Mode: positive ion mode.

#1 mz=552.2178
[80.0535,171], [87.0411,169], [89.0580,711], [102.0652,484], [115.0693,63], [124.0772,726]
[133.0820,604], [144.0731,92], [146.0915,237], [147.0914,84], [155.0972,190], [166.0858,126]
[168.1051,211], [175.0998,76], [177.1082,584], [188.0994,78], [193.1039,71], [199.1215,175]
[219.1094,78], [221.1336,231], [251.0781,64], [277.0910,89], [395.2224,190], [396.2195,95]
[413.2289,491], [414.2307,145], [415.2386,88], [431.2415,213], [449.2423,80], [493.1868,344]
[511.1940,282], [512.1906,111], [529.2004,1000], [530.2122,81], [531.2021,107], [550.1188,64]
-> By mass alone: 102.0652 C3H8N3O+. Formula: undetermined. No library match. tR 4.4 min.

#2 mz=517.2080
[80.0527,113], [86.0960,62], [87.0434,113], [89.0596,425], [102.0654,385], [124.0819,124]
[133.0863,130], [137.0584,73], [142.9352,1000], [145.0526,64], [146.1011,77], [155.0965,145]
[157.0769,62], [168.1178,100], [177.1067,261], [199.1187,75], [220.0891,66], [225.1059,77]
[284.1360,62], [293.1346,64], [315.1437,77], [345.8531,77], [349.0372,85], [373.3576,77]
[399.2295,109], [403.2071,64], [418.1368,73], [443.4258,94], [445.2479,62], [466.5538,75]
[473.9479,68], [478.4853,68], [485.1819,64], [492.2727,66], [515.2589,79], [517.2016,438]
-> By mass alone: 89.0596 C4H9O2+, 87.0434 C4H7O2+, 86.0960 C5H12N+. Formula: undetermined. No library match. tR 4.4 min.

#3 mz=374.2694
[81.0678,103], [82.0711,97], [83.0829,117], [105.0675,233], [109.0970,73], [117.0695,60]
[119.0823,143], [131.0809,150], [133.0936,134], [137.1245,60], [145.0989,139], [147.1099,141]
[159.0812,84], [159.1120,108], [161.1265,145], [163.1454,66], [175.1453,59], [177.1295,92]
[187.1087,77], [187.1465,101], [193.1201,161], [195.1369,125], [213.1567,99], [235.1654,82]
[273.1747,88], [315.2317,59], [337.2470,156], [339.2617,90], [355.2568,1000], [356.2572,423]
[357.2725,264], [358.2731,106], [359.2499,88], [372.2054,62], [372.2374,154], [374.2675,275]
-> Best ion formula, uncertain: C23H36NO3+. Some main peaks are unassigned, so the spectrum may be mixed. tR 4.4 min.

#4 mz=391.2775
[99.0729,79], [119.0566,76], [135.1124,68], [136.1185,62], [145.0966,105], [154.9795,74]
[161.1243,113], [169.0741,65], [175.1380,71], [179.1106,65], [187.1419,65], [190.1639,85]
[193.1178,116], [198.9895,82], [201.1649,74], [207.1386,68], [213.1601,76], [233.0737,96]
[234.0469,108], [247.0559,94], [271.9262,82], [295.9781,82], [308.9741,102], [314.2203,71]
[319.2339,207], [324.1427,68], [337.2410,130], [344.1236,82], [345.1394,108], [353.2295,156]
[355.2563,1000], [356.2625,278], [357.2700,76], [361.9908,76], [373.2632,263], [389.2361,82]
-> Mass differences fit 2 H2O to 355.2563. Ranked ion formulas (unconfirmed): C19H39N2O6+ 0.12. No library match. tR 4.4 min.

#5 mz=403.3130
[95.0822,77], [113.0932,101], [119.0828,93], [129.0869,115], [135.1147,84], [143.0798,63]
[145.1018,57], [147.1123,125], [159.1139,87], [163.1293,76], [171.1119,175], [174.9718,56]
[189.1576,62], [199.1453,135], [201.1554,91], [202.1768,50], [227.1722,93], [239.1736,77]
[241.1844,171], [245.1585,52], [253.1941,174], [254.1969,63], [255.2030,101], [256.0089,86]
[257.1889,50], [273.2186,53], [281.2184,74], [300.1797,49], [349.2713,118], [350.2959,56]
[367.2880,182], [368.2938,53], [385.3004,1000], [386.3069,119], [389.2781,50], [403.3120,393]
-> Mass differences fit H2O to 385.3004. By mass alone: 145.1018 C11H13+. Formula: undetermined. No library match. tR 4.4 min.

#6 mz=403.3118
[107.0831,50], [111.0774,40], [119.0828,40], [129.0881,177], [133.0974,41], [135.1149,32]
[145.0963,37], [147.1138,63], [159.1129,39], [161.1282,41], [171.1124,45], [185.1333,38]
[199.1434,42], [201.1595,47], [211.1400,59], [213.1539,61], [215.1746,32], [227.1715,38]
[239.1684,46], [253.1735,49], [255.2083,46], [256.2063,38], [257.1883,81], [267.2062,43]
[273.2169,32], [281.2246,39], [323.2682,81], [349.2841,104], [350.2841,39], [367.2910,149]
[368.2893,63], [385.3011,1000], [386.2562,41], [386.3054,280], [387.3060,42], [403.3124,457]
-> Mass differences fit H2O to 385.3011, 2 H2O to 367.2910. Formula: undetermined. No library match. tR 4.4 min.

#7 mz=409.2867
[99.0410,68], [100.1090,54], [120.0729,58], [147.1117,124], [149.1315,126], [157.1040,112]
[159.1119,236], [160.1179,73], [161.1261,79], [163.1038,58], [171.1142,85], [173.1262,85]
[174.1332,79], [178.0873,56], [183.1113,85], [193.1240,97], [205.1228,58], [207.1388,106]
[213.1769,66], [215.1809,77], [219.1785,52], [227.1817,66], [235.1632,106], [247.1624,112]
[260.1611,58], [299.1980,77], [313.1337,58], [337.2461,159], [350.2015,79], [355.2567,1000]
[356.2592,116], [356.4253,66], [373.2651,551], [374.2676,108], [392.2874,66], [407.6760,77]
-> Mass differences fit 2 H2O to 373.2651. By mass alone: 174.1332 C6H16N5O+, 147.1117 C6H15N2O2+. Formula: undetermined. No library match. tR 4.4 min.

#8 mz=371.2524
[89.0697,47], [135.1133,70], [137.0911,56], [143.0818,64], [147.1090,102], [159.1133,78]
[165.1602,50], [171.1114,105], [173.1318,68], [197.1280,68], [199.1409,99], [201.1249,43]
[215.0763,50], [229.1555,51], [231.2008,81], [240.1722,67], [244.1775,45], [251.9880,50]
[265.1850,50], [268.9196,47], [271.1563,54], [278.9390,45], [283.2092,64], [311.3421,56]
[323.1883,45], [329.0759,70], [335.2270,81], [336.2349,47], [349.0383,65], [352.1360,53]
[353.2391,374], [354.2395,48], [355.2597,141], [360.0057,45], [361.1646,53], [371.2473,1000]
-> Mass differences fit H2O to 353.2391. By mass alone: 173.1318 C13H17+, 89.0697 C3H9N2O+. Formula: undetermined. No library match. tR 4.5 min.

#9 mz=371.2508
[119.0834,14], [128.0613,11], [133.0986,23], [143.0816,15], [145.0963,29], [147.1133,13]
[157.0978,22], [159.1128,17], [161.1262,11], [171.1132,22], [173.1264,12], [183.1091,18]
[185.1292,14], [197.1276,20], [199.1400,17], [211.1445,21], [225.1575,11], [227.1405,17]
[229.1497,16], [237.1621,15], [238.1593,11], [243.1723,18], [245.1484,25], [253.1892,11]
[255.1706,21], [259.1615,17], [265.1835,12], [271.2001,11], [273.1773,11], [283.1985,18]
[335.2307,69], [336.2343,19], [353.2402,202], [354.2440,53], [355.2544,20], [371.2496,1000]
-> Mass differences fit H2O to 353.2402. By mass alone: 145.0963 C6H13N2O2+. Formula: undetermined. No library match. tR 4.5 min.

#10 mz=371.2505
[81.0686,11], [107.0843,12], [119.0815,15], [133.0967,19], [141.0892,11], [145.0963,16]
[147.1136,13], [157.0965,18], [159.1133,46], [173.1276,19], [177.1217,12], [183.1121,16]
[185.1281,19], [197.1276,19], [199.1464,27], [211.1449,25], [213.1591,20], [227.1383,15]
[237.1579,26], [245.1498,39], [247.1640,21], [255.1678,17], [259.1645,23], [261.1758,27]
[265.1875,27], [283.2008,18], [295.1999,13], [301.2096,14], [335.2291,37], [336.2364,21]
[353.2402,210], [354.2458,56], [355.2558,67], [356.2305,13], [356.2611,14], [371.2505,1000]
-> Mass differences fit H2O to 353.2402, 2 H2O to 335.2291. By mass alone: 145.0963 C6H13N2O2+. Formula: undetermined. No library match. tR 4.5 min.

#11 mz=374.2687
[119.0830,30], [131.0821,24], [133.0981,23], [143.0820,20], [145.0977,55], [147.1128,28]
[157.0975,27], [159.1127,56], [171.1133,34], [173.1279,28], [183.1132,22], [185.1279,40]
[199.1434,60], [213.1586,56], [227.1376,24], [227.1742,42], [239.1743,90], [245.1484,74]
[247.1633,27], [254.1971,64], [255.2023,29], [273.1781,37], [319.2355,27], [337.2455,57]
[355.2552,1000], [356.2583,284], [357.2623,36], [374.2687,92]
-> Best ion formula, uncertain: C23H36NO3+. A better scan would help confirm this. Some main peaks are unassigned, so the spectrum may be mixed. tR 4.5 min.

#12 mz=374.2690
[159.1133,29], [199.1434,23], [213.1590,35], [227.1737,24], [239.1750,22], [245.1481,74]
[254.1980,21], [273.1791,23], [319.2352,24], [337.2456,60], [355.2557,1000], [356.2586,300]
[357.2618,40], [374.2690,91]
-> Best ion formula, uncertain: C23H36NO3+. A better scan would help confirm this. Some main peaks are unassigned, so the spectrum may be mixed. tR 4.5 min.

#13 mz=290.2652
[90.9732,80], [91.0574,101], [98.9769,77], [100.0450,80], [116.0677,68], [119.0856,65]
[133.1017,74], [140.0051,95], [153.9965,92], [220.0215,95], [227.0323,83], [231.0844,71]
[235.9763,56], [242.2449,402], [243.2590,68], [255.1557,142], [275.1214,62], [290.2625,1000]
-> Formula: undetermined. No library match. tR 4.7 min.

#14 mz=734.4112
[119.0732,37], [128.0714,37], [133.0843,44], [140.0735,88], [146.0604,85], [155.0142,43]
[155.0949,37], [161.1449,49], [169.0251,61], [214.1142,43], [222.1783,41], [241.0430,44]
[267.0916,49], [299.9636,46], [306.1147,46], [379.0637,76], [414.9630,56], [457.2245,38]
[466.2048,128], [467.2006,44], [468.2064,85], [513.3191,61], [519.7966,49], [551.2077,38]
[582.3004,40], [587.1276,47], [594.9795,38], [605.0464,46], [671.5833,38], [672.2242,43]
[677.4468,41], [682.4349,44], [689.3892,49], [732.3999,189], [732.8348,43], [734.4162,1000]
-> Mass differences fit CH3NO to 689.3892. By mass alone: 128.0714 C6H10NO2+. Formula: undetermined. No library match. tR 4.8 min.

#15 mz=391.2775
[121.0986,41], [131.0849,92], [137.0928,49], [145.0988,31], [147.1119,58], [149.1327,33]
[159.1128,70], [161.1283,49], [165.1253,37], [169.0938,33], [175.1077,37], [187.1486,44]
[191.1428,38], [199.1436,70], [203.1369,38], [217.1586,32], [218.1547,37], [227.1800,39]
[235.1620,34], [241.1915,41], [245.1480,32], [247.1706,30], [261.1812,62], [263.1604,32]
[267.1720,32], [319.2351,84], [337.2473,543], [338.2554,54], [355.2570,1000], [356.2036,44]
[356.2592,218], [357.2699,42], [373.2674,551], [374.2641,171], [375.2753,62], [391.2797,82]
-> Mass differences fit H2O to 373.2674, 2 H2O to 355.2570. Ranked ion formulas (unconfirmed): C19H39N2O6+ 0.76. Top candidate: [M+H]+ of C19H38N2O6. Under C19H39N2O6+: peaks explained: 373.2674 C19H37N2O5+, 355.2570 C19H35N2O4+, 337.2473 C19H33N2O3+, 319.2351 C19H31N2O2+, 261.1812 C12H25N2O4+, 241.1915 C13H25N2O2+, 199.1436 C10H19N2O2+, 187.1486 C14H19+, 161.1283 C7H17N2O2+, 159.1128 C7H15N2O2+, 147.1119 C6H15N2O2+, 137.0928 C4H13N2O3+, 131.0849 C10H11+. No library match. tR 4.9 min.

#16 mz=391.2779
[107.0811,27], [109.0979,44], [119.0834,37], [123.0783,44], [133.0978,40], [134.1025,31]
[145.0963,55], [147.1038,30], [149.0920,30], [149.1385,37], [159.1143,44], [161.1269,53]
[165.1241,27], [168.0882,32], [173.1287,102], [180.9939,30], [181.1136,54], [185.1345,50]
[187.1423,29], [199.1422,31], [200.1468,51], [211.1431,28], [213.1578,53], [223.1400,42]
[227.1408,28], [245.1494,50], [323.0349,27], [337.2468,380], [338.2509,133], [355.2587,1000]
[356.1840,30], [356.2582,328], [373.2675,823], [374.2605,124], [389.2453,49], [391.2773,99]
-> Mass differences fit H2O to 373.2675, 3 H2O to 337.2468. By mass alone: 145.0963 C6H13N2O2+. Ranked ion formulas (unconfirmed): C19H39N2O6+ 0.28. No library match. tR 4.9 min.

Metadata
Species: Homo sapiens
MS platform: impact
Preparation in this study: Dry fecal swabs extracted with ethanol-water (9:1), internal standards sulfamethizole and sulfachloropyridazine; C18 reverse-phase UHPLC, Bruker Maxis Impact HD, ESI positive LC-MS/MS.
Time: day 18
Material: feces
Method: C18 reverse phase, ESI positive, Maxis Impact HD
Clinical group: healthy
Extract: ethanol-water (9:1)
Project: Malawi Legume Study
MassIVE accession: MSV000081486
